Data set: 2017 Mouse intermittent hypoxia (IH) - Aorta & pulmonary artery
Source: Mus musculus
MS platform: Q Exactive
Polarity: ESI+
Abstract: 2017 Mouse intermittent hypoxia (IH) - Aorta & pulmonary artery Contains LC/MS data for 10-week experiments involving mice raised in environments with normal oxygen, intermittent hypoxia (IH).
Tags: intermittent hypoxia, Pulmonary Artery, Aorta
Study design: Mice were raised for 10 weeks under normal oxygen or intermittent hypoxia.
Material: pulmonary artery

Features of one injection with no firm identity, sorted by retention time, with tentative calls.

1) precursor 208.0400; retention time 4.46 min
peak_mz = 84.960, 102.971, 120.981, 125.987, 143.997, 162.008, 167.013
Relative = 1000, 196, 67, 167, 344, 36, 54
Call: Reads as calcium adduct ion (CaC7H10N3O2+). Estimated probability 0.80.

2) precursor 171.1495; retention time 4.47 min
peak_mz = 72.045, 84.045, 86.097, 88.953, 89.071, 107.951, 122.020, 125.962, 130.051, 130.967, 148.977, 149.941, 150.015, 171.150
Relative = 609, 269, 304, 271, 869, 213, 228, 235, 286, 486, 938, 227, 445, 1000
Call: Composition C9H19N2O+; not identified further. Some main peaks are unassigned, so the spectrum may be mixed.

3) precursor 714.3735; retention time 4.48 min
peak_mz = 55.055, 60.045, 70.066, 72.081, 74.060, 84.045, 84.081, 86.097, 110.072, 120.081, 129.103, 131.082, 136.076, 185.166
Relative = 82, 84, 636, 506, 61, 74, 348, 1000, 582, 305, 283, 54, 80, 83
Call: By mass alone: 136.076 C8H10NO+, 131.082 C5H11N2O2+, 129.103 C6H13N2O+, 120.081 C8H10N+, 110.072 C5H8N3+, 86.097 C5H12N+, 84.081 C5H10N+, 84.045 C4H6NO+, 74.060 C3H8NO+, 72.081 C4H10N+, 70.066 C4H8N+, 60.045 C2H6NO+, 55.055 C4H7+. Possible markers: 120.081 (phenylalanine immonium), 110.072 (histidine immonium), 86.097 (leucine or isoleucine immonium). Formula: undetermined. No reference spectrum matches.

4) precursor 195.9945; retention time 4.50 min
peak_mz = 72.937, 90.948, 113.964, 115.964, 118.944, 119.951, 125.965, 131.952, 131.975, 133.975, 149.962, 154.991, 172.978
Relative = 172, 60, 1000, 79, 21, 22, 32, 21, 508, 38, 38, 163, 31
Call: Reads as inorganic or metal-containing ion. Estimated probability 0.80.

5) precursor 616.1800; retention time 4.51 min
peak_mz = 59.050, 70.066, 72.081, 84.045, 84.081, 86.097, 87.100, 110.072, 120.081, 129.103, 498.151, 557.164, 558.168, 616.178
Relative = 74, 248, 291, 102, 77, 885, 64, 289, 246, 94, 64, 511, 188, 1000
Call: By mass alone: 129.103 C6H13N2O+, 120.081 C8H10N+, 86.097 C5H12N+, 84.081 C5H10N+, 84.045 C4H6NO+, 72.081 C4H10N+, 70.066 C4H8N+, 59.050 C3H7O+. Possible markers: 120.081 (phenylalanine immonium), 86.097 (leucine or isoleucine immonium), 70.066 (proline immonium). Formula: undetermined. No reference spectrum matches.

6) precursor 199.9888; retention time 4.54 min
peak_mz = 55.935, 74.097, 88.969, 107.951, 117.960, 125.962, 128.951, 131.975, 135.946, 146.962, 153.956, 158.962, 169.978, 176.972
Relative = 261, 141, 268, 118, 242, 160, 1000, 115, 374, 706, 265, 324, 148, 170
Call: Reads as inorganic or metal-containing ion. Estimated probability 0.80.

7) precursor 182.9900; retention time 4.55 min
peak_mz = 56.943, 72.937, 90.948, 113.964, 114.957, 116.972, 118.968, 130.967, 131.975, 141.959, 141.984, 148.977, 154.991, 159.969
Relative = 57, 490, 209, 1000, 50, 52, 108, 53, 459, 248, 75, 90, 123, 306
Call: Reads as inorganic or metal-containing ion. Estimated probability 0.80.

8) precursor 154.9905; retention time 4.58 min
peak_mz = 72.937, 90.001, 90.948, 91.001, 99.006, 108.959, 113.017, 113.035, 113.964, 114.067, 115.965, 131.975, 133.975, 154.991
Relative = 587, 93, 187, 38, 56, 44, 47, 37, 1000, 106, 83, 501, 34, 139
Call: Reads as inorganic or metal-containing ion. Estimated probability 0.80.

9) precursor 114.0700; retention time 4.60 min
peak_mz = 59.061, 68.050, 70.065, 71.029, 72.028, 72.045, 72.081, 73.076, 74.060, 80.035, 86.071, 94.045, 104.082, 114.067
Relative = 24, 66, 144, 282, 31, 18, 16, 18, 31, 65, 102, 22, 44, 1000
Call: Formula: undetermined. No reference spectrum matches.

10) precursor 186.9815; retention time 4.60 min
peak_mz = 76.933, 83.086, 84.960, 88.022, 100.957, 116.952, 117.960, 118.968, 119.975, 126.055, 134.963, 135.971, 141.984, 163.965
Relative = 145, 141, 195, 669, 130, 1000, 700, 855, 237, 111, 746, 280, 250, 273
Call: Reads as inorganic or metal-containing ion. Estimated probability 0.80.

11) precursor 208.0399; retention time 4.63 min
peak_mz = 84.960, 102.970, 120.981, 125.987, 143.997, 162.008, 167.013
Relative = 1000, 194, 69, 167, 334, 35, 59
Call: Reads as calcium adduct ion (CaC7H10N3O2+). Estimated probability 0.80.

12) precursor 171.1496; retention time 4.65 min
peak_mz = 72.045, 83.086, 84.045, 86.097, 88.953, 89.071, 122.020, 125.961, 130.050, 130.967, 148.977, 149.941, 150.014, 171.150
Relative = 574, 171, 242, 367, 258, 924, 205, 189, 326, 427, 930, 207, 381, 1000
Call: Composition C9H19N2O+; not identified further. Some main peaks are unassigned, so the spectrum may be mixed.

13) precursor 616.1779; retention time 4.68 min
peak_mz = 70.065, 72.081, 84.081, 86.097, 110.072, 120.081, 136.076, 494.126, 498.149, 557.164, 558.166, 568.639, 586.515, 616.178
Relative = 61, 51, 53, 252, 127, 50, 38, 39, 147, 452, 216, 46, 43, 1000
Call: By mass alone: 136.076 C8H10NO+, 120.081 C8H10N+, 86.097 C5H12N+, 84.081 C5H10N+, 72.081 C4H10N+, 70.065 C4H8N+. Possible markers: 86.097 (leucine or isoleucine immonium). Formula: undetermined. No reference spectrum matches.

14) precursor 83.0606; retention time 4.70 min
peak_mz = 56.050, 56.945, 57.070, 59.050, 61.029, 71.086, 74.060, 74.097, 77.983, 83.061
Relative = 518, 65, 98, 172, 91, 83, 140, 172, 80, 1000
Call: [M+H]+ of C4H6N2; best candidate, uncertain: Fomepizole, Cc1cn[nH]c1.

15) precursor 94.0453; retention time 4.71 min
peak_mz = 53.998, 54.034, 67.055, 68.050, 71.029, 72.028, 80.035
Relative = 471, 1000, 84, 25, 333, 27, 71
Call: Formula: undetermined. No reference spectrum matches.

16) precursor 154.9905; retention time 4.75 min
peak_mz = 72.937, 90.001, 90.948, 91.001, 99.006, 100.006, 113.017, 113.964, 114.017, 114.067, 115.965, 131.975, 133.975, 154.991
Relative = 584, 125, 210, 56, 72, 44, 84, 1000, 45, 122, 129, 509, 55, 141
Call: Reads as inorganic or metal-containing ion. Estimated probability 0.80.

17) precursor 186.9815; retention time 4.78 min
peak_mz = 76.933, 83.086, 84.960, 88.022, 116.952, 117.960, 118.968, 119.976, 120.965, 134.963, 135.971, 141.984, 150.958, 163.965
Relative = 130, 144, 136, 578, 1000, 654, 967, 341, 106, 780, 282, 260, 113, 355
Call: Reads as inorganic or metal-containing ion. Estimated probability 0.80.

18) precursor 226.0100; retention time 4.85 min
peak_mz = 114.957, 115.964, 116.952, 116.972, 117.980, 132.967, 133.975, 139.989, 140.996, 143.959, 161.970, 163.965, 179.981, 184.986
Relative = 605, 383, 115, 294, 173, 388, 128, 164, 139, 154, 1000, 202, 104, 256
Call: Reads as inorganic or metal-containing ion. Estimated probability 0.80.

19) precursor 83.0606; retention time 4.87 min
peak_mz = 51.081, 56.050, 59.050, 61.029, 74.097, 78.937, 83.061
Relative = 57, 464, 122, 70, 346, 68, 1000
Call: [M+H]+ of C4H6N2; best candidate, uncertain: Fomepizole, Cc1cn[nH]c1.

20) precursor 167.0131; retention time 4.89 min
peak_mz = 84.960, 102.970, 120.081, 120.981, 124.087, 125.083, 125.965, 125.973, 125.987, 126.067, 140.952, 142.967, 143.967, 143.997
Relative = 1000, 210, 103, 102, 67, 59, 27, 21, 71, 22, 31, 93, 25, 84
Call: Reads as calcium adduct ion (CaC5H7N2O2+). Estimated probability 0.86.

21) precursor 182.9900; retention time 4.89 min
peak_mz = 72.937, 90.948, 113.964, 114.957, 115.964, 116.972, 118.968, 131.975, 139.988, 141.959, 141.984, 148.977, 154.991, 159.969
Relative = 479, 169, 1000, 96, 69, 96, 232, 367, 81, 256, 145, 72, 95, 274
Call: Reads as inorganic or metal-containing ion. Estimated probability 0.80.

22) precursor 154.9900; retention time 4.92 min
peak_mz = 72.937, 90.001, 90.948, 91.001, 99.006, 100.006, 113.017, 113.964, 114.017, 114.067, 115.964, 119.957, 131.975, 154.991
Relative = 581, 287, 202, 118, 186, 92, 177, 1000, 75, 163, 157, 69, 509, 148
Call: Reads as iron adduct ion (FeC4H7N2O+). Estimated probability 0.91.

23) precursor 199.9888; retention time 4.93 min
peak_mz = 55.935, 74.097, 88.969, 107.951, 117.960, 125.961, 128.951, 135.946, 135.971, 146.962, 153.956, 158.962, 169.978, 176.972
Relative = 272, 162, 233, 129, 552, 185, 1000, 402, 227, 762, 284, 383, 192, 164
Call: Reads as inorganic or metal-containing ion. Estimated probability 0.80.

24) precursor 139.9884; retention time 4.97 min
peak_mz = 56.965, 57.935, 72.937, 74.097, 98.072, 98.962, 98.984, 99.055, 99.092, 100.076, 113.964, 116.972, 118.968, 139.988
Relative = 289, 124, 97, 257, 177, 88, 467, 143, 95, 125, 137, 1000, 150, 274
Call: Reads as inorganic or metal-containing ion. This scan alone may not settle the call. Estimated probability 0.78.

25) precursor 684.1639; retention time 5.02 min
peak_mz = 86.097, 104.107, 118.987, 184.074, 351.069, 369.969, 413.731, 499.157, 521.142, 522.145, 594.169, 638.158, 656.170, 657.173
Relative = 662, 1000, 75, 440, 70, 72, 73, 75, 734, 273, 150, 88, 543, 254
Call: Precursor loses CO to 656.170. By mass alone: 104.107 C5H14NO+, 86.097 C5H12N+. Possible markers: 104.107 (choline). Formula: undetermined. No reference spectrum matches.

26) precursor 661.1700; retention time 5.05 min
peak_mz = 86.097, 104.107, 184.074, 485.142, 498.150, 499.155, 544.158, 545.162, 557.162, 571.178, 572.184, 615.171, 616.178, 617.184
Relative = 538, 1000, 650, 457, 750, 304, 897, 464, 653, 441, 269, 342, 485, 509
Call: By mass alone: 104.107 C5H14NO+, 86.097 C5H12N+. Possible markers: 104.107 (choline). Formula: undetermined. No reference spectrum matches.

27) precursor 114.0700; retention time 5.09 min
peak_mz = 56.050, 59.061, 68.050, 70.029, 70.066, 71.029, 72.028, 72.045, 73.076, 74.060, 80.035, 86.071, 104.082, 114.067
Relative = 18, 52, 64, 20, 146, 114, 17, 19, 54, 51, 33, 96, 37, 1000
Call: Formula: undetermined. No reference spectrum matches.

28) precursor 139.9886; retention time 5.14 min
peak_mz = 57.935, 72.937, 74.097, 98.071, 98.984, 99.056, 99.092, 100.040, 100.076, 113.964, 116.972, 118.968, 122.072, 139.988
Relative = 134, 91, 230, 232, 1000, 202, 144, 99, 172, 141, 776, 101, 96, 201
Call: Formula: undetermined. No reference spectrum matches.

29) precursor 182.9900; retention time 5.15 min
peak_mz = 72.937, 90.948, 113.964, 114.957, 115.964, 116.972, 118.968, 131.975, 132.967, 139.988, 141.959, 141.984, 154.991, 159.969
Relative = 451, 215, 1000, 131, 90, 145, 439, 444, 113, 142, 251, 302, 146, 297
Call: Reads as inorganic or metal-containing ion. Estimated probability 0.80.
